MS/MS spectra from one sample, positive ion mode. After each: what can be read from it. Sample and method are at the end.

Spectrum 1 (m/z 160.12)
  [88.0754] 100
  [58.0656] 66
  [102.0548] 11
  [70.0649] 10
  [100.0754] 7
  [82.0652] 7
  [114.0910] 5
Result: Fragments with one fitting formula: 114.0910 C6H12NO+, 102.0548 C4H8NO2+, 100.0754 C5H10NO+, 88.0754 C4H10NO+. Elutes at 10.5 min.

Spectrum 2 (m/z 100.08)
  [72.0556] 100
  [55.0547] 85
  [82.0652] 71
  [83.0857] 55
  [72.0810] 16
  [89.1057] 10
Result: Not annotated. Elutes at 10.5 min.

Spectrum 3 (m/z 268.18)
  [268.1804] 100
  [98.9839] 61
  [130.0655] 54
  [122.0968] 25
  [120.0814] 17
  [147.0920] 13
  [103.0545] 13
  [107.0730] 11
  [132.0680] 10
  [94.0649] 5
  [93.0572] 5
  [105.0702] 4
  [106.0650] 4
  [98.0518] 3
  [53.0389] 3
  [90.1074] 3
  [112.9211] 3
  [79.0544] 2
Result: Fragments with one fitting formula: 147.0920 C9H11N2+, 130.0655 C9H8N+, 122.0968 C8H12N+, 120.0814 C8H10N+, 106.0650 C7H8N+, 105.0702 C8H9+, 103.0545 C8H7+, 94.0649 C6H8N+. Often a marker: 130.0655 (indole methylene), 120.0814 (phenylalanine immonium); isomers are possible. Elutes at 10.7 min.

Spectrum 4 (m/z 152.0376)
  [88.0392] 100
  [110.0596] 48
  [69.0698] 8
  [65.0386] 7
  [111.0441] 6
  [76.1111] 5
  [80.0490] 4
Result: Fragments with one fitting formula: 88.0392 C3H6NO2+. Elutes at 10.6 min.

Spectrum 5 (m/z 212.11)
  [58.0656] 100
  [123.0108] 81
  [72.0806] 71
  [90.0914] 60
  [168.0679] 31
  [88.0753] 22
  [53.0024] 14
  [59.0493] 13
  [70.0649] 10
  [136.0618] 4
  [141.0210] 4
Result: Fragments with one fitting formula: 88.0753 C4H10NO+, 72.0806 C4H10N+, 70.0649 C4H8N+, 59.0493 C3H7O+, 58.0656 C3H8N+. Elutes at 10.7 min.

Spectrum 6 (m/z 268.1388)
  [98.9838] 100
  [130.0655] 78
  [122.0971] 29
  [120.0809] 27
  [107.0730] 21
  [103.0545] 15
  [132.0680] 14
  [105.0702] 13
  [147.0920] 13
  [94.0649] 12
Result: Fragments with one fitting formula: 122.0971 C8H12N+, 105.0702 C8H9+, 103.0545 C8H7+. Elutes at 10.6 min.

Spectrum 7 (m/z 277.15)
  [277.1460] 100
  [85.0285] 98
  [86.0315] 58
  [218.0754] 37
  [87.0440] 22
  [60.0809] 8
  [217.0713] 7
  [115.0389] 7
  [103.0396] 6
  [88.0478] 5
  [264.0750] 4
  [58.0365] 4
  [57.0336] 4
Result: Fragments with one fitting formula: 60.0809 C3H10N+. Elutes at 10.5 min.

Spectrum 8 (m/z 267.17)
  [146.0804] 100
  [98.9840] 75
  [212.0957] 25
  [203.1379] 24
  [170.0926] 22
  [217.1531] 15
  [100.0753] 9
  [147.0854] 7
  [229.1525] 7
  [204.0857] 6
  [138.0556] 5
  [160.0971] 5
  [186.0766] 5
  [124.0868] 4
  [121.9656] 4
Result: Fragments with one fitting formula: 160.0971 C7H14NO3+, 138.0556 C7H8NO2+, 100.0753 C5H10NO+. Elutes at 10.7 min.

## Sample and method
Organism or sample type: Homo sapiens
Acquired on: Q Exactive
Material: urine
Method: pHILIC, Q Exactive, positive mode MS/MS
Smoking: NonSmoker
Clinical group: resistant hypertension patients
Extract: chloroform/methanol/water (1:3:1)
Dataset: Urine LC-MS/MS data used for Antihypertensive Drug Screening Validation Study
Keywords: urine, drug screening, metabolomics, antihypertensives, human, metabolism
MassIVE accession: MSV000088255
